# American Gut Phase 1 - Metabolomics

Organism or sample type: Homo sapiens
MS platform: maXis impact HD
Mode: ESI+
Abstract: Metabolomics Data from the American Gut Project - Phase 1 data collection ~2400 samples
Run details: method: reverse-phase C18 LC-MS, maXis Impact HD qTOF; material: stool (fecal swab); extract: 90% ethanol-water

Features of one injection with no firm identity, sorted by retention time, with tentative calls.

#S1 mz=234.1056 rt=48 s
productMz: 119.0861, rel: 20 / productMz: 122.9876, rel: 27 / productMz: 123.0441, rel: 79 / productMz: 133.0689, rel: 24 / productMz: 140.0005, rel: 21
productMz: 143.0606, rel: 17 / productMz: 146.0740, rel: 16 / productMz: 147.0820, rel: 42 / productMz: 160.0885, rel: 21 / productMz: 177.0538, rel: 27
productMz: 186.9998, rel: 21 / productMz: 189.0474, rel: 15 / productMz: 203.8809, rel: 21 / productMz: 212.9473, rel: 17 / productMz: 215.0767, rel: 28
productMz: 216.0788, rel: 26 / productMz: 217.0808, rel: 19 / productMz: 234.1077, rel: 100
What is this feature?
Neutral losses: C2H7N to 189.0474. Small ions: 119.0861 C9H11+. No formula scored well. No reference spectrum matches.

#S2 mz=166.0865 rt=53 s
productMz: 84.9606, rel: 15 / productMz: 107.0474, rel: 6 / productMz: 120.0802, rel: 100, label: C8H10N+ phenylalanine immonium / productMz: 124.0850, rel: 7 / productMz: 125.9846, rel: 6
productMz: 131.0485, rel: 4, label: C9H7O+ (loss of H2O + NH3) / productMz: 149.0586, rel: 6, label: C9H9O2+ (loss of NH3) / productMz: 166.0849, rel: 34, label: C9H12NO2+ (precursor)
What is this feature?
[M+H]+ of C9H11NO2, probably Phenylalanine, NC(Cc1ccccc1)C(=O)O. Likely class: Carboxylic acids and derivatives.
Chance of each structure for C9H11NO2 [M+H]+: Phenylalanine, NC(Cc1ccccc1)C(=O)O 0.89; none of these 0.11

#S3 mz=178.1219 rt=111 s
productMz: 91.0489, rel: 3 / productMz: 119.0485, rel: 20, label: C8H7O+ (loss of C3H9N) / productMz: 124.9671, rel: 2 / productMz: 133.9739, rel: 3 / productMz: 136.9322, rel: 2
productMz: 139.0123, rel: 3 / productMz: 146.9626, rel: 2 / productMz: 150.0045, rel: 3 / productMz: 178.1231, rel: 100, label: C11H16NO+ (precursor)
Best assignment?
The ion is C11H16NO+. This scan alone may not settle the call.

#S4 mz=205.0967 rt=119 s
productMz: 117.0629, rel: 7 / productMz: 130.0614, rel: 18 / productMz: 142.0687, rel: 6 / productMz: 143.0722, rel: 15, label: C10H9N+• / productMz: 144.0788, rel: 26
productMz: 146.0576, rel: 18 / productMz: 147.0634, rel: 9 / productMz: 152.0248, rel: 5 / productMz: 159.0828, rel: 10 / productMz: 164.1189, rel: 9
productMz: 178.0235, rel: 9 / productMz: 182.9397, rel: 9 / productMz: 188.0327, rel: 8 / productMz: 188.0703, rel: 100, label: C11H10NO2+ (loss of NH3) / productMz: 189.0688, rel: 8
productMz: 194.0427, rel: 10
Best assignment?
[M+H]+ of C11H12N2O2, probably Tryptophan, NC(Cc1c[nH]c2ccccc12)C(=O)O. Likely class: Indoles and derivatives. This scan alone may not settle the call.
Chance of each structure for C11H12N2O2 [M+H]+: Tryptophan, NC(Cc1c[nH]c2ccccc12)C(=O)O 0.79; none of these 0.21

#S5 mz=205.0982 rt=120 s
productMz: 116.9623, rel: 9 / productMz: 128.9842, rel: 8 / productMz: 135.1165, rel: 6 / productMz: 144.0742, rel: 4 / productMz: 145.0077, rel: 10
productMz: 146.0580, rel: 31 / productMz: 169.0854, rel: 7 / productMz: 186.0143, rel: 5 / productMz: 187.0019, rel: 6 / productMz: 188.0709, rel: 100, label: C11H10NO2+ (loss of NH3)
productMz: 189.0706, rel: 6
What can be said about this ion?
Tentatively Tryptophan, NC(Cc1c[nH]c2ccccc12)C(=O)O (C11H12N2O2, [M+H]+). Likely class: Indoles and derivatives.
Chance of each structure for C11H12N2O2 [M+H]+: Tryptophan, NC(Cc1c[nH]c2ccccc12)C(=O)O 0.61; none of these 0.39

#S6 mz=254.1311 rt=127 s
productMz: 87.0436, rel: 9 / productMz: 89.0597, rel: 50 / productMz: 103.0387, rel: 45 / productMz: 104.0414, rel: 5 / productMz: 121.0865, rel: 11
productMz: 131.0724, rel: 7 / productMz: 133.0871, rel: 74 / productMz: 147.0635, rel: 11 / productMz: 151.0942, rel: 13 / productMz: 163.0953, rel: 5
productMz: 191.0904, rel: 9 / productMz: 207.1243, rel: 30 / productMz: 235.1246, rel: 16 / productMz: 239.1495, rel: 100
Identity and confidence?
No formula scored well. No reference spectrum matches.

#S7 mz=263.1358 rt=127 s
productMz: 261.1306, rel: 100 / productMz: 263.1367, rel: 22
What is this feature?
Tentative composition C12H20N2NaO3+. This ion alone may not settle the call.

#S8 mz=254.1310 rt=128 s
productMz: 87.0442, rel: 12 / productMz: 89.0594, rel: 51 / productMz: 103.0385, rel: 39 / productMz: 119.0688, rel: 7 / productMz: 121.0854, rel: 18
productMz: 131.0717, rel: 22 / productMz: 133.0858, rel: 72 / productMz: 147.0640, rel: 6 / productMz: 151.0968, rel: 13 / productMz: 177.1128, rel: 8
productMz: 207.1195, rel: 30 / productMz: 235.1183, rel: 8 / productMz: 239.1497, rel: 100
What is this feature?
No formula scored well. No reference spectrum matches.

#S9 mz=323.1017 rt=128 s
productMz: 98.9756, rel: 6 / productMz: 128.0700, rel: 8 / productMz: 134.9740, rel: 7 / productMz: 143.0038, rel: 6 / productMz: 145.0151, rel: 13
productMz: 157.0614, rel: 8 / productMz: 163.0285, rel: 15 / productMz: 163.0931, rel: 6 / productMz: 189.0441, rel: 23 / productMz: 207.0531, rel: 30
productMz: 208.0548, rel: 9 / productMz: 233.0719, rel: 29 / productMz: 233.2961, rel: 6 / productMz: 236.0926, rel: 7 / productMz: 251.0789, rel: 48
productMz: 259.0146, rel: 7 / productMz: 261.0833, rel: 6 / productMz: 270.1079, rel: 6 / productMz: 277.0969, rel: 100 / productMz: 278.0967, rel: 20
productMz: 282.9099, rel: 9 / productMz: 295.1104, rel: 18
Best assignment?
Likely metal adduct ion.

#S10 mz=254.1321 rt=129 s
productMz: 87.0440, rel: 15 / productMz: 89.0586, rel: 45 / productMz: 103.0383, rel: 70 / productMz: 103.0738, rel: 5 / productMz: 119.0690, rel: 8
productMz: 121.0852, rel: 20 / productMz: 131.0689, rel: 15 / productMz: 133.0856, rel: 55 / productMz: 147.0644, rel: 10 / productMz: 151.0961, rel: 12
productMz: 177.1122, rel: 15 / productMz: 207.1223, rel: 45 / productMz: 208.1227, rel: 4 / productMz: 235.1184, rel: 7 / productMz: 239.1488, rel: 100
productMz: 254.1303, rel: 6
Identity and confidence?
Small ions: 121.0852 C5H13O3+, 103.0383 C4H7O3+, 89.0586 C4H9O2+. Commonly read as 89.0586 (polyethylene glycol unit), though other structures fit. No formula scored well. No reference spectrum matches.

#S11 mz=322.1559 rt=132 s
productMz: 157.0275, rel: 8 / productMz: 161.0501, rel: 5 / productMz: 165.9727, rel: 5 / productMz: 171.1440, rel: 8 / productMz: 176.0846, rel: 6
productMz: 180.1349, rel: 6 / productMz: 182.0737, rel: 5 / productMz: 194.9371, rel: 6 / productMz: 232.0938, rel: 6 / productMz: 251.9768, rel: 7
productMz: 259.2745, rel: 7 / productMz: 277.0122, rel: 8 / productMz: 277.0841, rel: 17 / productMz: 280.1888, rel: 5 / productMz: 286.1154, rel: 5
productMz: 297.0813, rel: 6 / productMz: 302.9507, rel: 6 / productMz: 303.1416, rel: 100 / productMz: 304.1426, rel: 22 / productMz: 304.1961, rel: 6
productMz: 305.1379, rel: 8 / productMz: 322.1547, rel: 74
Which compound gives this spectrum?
Tentative composition C19H20N3O2+. This scan alone may not settle the call.

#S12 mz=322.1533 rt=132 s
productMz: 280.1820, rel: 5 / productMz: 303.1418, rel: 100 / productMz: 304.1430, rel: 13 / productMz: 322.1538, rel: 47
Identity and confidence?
Tentative composition C19H20N3O2+. This scan alone may not settle the call.

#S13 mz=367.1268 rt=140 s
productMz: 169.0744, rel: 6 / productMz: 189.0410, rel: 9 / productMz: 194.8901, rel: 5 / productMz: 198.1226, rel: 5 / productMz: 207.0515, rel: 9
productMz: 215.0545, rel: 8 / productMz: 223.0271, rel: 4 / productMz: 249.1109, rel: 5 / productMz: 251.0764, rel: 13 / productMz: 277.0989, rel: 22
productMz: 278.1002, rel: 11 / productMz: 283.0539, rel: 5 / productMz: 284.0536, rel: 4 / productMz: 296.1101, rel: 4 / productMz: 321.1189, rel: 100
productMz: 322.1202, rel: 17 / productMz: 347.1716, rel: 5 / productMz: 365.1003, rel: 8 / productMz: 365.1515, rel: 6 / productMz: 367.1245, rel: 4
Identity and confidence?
Tentative composition C20H19N2O5+. This scan alone may not settle the call.

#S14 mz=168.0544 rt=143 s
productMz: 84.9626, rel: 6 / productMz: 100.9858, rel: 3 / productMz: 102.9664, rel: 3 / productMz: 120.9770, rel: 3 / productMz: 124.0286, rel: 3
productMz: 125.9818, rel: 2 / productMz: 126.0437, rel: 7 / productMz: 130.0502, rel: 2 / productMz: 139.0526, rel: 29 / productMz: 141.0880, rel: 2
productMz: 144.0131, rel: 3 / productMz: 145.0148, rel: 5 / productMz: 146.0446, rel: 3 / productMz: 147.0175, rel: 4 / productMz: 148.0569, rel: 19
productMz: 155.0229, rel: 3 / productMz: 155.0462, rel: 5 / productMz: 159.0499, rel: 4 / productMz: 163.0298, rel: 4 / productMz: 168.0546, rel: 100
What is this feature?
Neutral losses: C2H2O to 126.0437. No formula scored well. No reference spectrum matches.

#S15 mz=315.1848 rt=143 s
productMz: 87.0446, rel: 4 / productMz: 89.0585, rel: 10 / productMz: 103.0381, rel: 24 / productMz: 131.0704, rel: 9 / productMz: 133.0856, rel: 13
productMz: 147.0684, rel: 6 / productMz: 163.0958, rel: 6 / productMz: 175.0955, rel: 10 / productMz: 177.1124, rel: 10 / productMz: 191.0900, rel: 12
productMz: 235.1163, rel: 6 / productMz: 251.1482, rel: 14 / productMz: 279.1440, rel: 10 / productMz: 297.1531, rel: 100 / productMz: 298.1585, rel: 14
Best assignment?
Reads as magnesium adduct ion (MgC15H31O3S+).

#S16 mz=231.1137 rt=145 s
productMz: 87.0473, rel: 11 / productMz: 116.9860, rel: 8 / productMz: 143.0760, rel: 7 / productMz: 149.0920, rel: 10 / productMz: 157.0850, rel: 10
productMz: 158.0965, rel: 100, label: C11H12N+ (loss of C2H3NO2) / productMz: 159.1003, rel: 16 / productMz: 165.9387, rel: 7 / productMz: 169.0846, rel: 15 / productMz: 170.0942, rel: 10
productMz: 171.0565, rel: 7 / productMz: 172.0710, rel: 6 / productMz: 184.9415, rel: 9 / productMz: 185.9783, rel: 6 / productMz: 188.0692, rel: 19, label: C11H10NO2+ (loss of C2H5N)
productMz: 213.1517, rel: 7 / productMz: 214.0877, rel: 44 / productMz: 215.0897, rel: 8 / productMz: 231.1123, rel: 80, label: C13H15N2O2+ (precursor)
What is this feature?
Likely formula C13H14N2O2 ([M+H]+, ion C13H15N2O2+). This scan alone may not settle the call.
Chance of each structure for C13H14N2O2 [M+H]+: Tetrahydroharman-3-carboxylic acid, CC1NC(C(=O)O)Cc2c1[nH]c1ccccc21 0.18; none of these 0.82

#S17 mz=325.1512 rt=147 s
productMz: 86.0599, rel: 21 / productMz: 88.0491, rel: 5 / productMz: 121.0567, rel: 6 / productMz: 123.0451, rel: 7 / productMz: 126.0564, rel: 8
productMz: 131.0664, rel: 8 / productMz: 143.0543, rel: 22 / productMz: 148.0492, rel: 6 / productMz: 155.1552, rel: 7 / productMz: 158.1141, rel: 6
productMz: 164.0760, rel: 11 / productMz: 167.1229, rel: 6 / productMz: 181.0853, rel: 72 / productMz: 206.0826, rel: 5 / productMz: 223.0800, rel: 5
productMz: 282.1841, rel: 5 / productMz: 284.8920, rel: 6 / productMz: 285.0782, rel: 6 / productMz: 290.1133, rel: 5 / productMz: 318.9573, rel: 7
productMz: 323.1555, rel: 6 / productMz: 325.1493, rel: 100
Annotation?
Small ions: 86.0599 C4H8NO+. No formula scored well. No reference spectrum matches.

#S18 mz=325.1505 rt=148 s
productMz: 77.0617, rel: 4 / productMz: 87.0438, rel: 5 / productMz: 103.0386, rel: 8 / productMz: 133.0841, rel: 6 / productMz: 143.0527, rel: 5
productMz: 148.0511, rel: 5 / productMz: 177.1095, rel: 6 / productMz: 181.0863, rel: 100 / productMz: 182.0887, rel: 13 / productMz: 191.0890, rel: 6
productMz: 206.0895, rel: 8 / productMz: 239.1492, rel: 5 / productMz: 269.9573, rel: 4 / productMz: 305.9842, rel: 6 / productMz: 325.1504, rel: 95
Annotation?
Small ions: 103.0386 C4H7O3+. Formula candidates: C14H21N4O5+ 0.09. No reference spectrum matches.

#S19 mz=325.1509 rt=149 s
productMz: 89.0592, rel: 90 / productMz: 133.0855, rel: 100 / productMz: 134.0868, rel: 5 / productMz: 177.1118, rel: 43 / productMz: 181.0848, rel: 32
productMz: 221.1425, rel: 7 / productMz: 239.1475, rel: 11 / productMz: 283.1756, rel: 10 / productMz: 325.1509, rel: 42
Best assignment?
Small ions: 89.0592 C4H9O2+. Commonly read as 89.0592 (polyethylene glycol unit), though other structures fit. Formula candidates: C14H21N4O5+ 0.22; C13H25O9+ 0.11. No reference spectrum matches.

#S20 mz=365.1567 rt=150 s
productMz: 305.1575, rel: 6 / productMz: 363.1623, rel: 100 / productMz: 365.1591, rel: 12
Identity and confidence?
Tentative composition C14H30KO8+. This ion alone may not settle the call. Much of the strong signal is not assigned to this ion.

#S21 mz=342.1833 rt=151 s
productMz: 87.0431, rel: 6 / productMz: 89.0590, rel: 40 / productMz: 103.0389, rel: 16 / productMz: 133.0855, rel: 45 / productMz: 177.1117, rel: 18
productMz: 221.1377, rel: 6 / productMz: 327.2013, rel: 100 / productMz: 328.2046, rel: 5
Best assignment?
Reads as magnesium adduct ion (MgC18H28N3S+).

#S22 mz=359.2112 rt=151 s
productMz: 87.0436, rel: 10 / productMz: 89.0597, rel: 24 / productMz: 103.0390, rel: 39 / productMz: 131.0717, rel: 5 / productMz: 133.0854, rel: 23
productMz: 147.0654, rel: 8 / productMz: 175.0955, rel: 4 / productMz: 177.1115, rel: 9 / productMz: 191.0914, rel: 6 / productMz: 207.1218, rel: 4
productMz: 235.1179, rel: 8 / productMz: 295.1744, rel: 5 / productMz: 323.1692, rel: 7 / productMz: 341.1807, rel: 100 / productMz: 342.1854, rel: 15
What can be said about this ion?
Reads as magnesium adduct ion (MgC17H35O4S+).
